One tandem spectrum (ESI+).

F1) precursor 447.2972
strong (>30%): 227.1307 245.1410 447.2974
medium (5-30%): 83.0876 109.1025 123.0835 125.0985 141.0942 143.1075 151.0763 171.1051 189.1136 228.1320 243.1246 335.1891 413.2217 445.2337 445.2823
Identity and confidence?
By mass alone: 109.1025 C8H13+, 83.0876 C6H11+. Formula: undetermined. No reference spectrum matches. Observed at 4.6 min.

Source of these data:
Organism: Homo sapiens
Mass spectrometer: maXis
Preparation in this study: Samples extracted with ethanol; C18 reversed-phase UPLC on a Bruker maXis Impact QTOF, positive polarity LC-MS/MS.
Clinical group: healthy late preterm infant
Method: C18 RP-UPLC maXis Impact positive mode
Material: skin swab
Repository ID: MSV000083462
